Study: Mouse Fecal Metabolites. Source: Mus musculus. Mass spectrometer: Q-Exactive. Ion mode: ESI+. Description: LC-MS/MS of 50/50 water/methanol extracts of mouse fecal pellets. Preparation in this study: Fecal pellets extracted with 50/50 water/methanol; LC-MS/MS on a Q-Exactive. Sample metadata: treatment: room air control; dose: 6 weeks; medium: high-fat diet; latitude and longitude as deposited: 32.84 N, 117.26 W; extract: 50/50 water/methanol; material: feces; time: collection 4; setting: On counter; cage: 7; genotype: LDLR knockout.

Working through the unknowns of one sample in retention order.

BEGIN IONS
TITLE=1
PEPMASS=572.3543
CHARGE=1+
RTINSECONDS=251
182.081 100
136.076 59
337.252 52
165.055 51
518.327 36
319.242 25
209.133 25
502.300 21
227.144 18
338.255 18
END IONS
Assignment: [M+H]+ of C33H49NO7; probably Ldopa-udca, CC(CCC(=O)NC(Cc1ccc(O)c(O)c1)C(=O)O)C1CCC2C3C(O)CC4CC(O)CCC4(C)C3CCC12C or a near isomer.

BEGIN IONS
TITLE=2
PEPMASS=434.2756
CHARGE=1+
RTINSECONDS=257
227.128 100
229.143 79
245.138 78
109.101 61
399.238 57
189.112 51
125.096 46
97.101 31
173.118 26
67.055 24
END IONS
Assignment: Ion C21H40NO8+, likely [M+NH4]+ of C21H36O8; structure open.

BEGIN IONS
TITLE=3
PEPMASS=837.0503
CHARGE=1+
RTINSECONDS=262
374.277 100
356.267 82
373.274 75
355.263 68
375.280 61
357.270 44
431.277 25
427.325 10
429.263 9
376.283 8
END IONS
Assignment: Unassigned.

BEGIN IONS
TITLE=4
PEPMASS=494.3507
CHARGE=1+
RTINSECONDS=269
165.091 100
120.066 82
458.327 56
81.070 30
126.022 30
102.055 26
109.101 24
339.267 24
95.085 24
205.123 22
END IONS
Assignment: [M+H]+ of C28H47NO6; probably Thr-UDCA, CC(O)C(NC(=O)CCC(C)C1CCC2C3C(O)CC4CC(O)CCC4(C)C3CCC12C)C(=O)O or a near isomer. Likely class: Steroids and steroid derivatives.

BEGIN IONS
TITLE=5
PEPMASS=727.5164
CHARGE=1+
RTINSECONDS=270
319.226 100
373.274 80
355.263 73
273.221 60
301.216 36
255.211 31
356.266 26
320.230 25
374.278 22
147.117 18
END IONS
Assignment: Fragments with one fitting formula: 147.117 C11H15+.

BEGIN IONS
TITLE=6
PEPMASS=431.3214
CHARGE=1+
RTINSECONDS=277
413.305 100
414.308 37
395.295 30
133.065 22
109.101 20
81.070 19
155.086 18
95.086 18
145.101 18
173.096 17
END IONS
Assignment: Fragments with one fitting formula: 155.086 C12H11+, 109.101 C8H13+, 81.070 C6H9+.

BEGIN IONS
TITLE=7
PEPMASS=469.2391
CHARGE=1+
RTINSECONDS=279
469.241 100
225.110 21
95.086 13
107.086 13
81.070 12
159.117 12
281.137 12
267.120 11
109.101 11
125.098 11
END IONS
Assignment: Fragments with one fitting formula: 107.086 C8H11+, 95.086 C7H11+, 81.070 C6H9+.

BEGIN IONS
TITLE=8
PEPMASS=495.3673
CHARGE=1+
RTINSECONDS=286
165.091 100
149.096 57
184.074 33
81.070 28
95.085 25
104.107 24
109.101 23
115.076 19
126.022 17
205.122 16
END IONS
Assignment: Fragments with one fitting formula: 104.107 C5H14NO+, 95.085 C7H11+, 81.070 C6H9+. Possible markers: 104.107 (choline).

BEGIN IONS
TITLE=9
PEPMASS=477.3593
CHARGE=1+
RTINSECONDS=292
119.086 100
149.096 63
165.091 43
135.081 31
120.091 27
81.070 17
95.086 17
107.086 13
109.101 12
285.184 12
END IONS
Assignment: Ion C29H49O5+, likely [M+H]+ of C29H48O5; structure open.
Ranked candidates for C29H48O5 [M+H]+: CC1=C(C)C(=O)C(CCC(C)(O)CCCC(C)CCCC(C)CCCC(C)C(=O)O)=C(C)C1=O, p=11%; Cc1c(C)c2c(c(C)c1O)CCC(C)(CCCC(C)CCCC(C)(O)CCCC(C)C(=O)O)O2 (in silico), p=7%; something else, p=82%

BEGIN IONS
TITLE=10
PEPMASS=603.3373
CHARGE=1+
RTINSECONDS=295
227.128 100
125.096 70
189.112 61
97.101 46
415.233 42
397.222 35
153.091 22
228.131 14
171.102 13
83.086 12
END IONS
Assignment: Ion formula probably C30H51O12+.

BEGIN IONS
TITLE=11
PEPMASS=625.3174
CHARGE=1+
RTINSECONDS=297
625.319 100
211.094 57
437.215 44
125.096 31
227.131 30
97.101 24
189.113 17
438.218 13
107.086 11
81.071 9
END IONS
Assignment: Ion formula probably C30H50NaO12+.

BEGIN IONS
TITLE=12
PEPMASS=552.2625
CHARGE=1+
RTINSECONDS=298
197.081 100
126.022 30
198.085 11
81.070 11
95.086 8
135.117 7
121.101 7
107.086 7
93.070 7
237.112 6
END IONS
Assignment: Candidate ion formulas, none certain: C28H42NO8S+ (94% of fragment height). Fragments with one fitting formula: 135.117 C10H15+, 95.086 C7H11+, 81.070 C6H9+.

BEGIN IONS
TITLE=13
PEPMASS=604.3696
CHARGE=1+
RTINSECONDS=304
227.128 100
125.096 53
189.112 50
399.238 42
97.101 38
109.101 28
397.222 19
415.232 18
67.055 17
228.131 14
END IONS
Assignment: Ion formula probably C30H54NO11+.

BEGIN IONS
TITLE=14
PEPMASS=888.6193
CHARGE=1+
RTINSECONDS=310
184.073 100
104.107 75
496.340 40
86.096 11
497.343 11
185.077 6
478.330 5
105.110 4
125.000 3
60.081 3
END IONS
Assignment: Fragments with one fitting formula: 104.107 C5H14NO+, 86.096 C5H12N+. Possible markers: 104.107 (choline).

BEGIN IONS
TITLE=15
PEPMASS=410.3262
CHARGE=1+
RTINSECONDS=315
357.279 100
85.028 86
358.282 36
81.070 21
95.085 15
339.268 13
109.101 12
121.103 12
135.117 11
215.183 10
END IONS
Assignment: [M+NH4]+ of C24H40O4; probably ChenoDeoxyCholic acid, CC(CCC(=O)O)C1CCC2C3C(O)CC4CC(O)CCC4(C)C3CCC12C or a near isomer.

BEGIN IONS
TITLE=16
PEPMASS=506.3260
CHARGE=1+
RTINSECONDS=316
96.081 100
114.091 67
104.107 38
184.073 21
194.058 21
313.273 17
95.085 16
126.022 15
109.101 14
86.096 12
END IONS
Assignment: Ion formula probably C29H48NO4S+. A better scan would help confirm this.
Ranked candidates for C29H51NO6S [M+H-2H2O]+: 3alpha,7alpha-dihydroxy-5beta-cholestan-26-oyl taurine, CC(CCCC(C)C1CCC2C3C(O)CC4CC(O)CCC4(C)C3CCC12C)C(=O)NCCS(=O)(=O)O, p=28%; something else, p=72%

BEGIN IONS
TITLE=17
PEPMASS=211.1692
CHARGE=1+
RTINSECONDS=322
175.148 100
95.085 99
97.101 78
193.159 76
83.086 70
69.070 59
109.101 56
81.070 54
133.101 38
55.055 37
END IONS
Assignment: Neutral losses: H2O to 193.159, 2 H2O to 175.148. Fragments with one fitting formula: 97.101 C7H13+, 95.085 C7H11+, 83.086 C6H11+.

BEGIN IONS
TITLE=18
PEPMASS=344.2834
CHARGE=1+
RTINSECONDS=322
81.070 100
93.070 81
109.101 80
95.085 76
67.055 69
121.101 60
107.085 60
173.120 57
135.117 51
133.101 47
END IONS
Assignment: Fragments with one fitting formula: 109.101 C8H13+, 93.070 C7H9+, 81.070 C6H9+.

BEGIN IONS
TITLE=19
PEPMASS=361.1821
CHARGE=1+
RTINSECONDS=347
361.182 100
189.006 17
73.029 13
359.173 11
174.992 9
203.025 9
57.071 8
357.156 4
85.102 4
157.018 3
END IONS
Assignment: Reads as iron adduct ion (FeC18H31N3O+).

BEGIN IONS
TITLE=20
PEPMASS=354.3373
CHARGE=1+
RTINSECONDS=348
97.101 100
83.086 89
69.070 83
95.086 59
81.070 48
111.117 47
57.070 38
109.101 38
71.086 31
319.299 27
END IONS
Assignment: Ion formula probably C22H44NO2+. A better scan would help confirm this.

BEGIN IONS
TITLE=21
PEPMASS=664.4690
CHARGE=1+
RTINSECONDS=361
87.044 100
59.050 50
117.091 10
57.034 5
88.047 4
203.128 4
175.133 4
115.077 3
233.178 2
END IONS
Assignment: Candidate ion formulas, none certain: C38H67NO6P+ (90% of fragment height). Fragments with one fitting formula: 87.044 C4H7O2+, 59.050 C3H7O+.

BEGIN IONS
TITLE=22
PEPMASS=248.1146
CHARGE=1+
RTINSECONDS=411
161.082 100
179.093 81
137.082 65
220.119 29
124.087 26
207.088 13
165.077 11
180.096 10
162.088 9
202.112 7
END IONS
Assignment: Ion formula probably C11H14N5O2+.

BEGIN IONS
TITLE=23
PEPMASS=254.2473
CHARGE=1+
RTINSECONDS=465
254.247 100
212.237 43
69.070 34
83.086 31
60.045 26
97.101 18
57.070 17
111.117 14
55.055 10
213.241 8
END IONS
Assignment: Ion C16H32NO+, likely [M+H]+ of C16H31NO; structure open.

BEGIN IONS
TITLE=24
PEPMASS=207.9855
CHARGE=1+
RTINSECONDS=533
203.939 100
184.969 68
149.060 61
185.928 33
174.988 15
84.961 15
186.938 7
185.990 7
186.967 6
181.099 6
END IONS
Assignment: Reads as inorganic or metal-containing ion.

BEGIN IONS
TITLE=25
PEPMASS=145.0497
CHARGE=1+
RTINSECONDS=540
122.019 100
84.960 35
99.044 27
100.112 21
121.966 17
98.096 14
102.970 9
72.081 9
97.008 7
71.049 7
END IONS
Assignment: Ion formula C6H9O4+; adduct and structure open. Some main peaks are unassigned, so the spectrum may be mixed.
